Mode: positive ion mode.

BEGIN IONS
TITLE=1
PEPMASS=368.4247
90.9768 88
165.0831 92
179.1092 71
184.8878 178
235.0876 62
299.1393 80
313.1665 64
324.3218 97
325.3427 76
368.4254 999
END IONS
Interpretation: Tentative composition C25H54N+. Observed at 596 s.

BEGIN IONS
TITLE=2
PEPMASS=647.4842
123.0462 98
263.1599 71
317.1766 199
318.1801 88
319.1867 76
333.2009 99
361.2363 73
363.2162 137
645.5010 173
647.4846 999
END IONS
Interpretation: No annotation. Observed at 577 s.

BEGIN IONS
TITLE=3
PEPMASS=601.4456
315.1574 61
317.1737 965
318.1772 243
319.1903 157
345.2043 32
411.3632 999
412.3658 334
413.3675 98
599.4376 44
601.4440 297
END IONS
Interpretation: Tentative composition C37H61O6+. A better scan would help confirm this. (p = 0.71). Observed at 545 s.
Peak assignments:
411.3632 C29H47O+
319.1903 C19H27O4+
317.1737 C19H25O4+
315.1574 C19H23O4+

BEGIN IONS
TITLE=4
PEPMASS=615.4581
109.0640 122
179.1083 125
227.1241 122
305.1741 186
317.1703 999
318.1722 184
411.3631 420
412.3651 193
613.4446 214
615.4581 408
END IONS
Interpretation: Not annotated. Observed at 553 s.

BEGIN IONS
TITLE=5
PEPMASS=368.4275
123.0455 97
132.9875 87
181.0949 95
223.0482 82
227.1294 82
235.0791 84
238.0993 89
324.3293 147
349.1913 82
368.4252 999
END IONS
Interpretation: Tentative composition C25H54N+. A better scan would help confirm this. Observed at 595 s.

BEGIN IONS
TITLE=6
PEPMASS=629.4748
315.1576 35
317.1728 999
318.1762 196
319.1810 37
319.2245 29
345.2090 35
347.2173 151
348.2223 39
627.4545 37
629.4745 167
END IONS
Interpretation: [M+Na]+ of C37H66O6; a weak lead is CCCCCCCCCCCCCCC(O)C1CCC(C2CCC(C(O)CCCCCCCCC3=CC(C)OC3=O)O2)O1 or something close to it. Class: Fatty Acyls. This ion alone may not settle the call. (p = 0.51). Observed at 564 s.
Peak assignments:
629.4745 C37H66NaO6+ precursor
347.2173 C19H32NaO4+
317.1728 C17H26NaO4+

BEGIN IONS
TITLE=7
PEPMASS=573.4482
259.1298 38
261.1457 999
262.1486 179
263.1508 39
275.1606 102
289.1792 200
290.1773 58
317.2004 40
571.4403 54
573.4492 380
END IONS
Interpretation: Tentative composition C36H61O5+. A better scan would help confirm this. Much of the strong signal is not assigned to this ion. Observed at 556 s.

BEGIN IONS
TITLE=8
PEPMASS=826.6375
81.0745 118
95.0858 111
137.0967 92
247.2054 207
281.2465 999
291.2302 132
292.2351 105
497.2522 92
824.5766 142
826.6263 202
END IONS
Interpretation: Low-mass fragments fit 137.0967 C9H13O+, 95.0858 C7H11+. Observed at 562 s.

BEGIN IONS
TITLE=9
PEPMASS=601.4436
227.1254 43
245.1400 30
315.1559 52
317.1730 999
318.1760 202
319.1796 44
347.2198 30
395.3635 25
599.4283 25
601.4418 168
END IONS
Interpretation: Tentative composition C37H61O6+. A better scan would help confirm this. (p = 0.78). Observed at 540 s.
Peak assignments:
601.4418 C37H61O6+ precursor
317.1730 C19H25O4+

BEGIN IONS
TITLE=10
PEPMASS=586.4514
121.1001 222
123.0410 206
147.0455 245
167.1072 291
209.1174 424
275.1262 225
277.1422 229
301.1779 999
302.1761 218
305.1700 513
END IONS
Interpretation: Unknown. Observed at 552 s.

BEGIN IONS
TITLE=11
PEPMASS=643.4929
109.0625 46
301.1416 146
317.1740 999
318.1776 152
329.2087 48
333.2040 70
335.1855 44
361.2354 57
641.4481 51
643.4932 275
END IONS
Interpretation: Tentative composition C38H68NaO6+. This ion alone may not settle the call. (p = 0.53). Observed at 582 s.
Peak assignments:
643.4932 C38H68NaO6+ precursor
335.1855 C19H27O5+
329.2087 C19H30NaO3+
109.0625 C5H10NaO+

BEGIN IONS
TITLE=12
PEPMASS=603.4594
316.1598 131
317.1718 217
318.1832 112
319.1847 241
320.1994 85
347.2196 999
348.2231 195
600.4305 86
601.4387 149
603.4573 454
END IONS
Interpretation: Tentative composition C35H64NaO6+. A better scan would help confirm this. (p = 0.73). Observed at 557 s.
Peak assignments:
603.4573 C35H64NaO6+ precursor
347.2196 C19H32NaO4+
317.1718 C17H26NaO4+

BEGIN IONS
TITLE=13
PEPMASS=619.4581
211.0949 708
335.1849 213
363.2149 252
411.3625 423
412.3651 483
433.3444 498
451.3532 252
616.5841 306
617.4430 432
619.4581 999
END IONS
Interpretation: No confident match or formula. Observed at 544 s.

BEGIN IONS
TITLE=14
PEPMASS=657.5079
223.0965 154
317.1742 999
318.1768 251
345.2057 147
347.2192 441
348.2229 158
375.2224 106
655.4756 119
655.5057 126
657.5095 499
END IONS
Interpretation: Unknown. Observed at 594 s.

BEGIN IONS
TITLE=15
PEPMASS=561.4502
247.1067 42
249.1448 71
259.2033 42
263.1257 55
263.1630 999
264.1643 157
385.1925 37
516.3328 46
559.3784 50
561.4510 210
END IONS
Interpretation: Tentative composition C35H61O5+. A better scan would help confirm this. (p = 0.84). Observed at 586 s.
Peak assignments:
561.4510 C35H61O5+ precursor
263.1630 C16H23O3+

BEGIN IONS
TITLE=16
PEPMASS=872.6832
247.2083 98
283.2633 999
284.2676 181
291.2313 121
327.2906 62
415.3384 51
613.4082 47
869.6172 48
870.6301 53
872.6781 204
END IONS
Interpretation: Tentative composition C49H94NO11+. (p = 0.55). Observed at 579 s.
Peak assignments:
872.6781 C49H94NO11+ precursor
415.3384 C31H43+
327.2906 C20H39O3+
291.2313 C19H31O2+
283.2633 C18H35O2+

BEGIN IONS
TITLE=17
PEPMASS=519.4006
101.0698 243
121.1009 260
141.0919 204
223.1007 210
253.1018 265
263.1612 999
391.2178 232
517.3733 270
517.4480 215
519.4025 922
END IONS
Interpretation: The ion is C30H56NaO5+. A better scan would help confirm this. Observed at 537 s.

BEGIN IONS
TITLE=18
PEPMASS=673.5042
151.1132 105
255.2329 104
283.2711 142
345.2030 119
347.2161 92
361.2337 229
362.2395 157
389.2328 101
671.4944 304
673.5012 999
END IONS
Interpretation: No confident match or formula. Observed at 567 s.

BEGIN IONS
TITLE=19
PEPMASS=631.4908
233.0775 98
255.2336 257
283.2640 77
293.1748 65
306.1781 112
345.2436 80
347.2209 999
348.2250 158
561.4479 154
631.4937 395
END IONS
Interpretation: Candidate ion formulas, none certain: C34H67N2O8+, score 0.11. Observed at 587 s.

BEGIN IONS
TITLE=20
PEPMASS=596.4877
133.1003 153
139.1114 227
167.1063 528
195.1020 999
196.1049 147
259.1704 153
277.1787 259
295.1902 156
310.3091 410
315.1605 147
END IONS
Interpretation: The ion is C35H66NO6+. A better scan would help confirm this. (p = 0.95). Observed at 540 s.
Peak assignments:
310.3091 C20H40NO+
295.1902 C17H27O4+
277.1787 C17H25O3+
259.1704 C17H23O2+
195.1020 C11H15O3+
167.1063 C10H15O2+
139.1114 C9H15O+
133.1003 C10H13+

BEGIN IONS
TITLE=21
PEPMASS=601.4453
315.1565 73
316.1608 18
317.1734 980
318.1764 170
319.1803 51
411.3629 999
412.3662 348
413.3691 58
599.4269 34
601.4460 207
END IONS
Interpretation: Tentative composition C37H61O6+. A better scan would help confirm this. (p = 0.77). Observed at 543 s.
Peak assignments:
601.4460 C37H61O6+ precursor
411.3629 C29H47O+
317.1734 C19H25O4+

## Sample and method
Organism: Homo sapiens
Instrument: maXis
Time: clinic visit
Treatment: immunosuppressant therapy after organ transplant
Clinical group: transplant recipients, chronic illness
Material: face skin swab
Side: Left
Method: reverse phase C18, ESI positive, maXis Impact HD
Extract: methanol 100%
Data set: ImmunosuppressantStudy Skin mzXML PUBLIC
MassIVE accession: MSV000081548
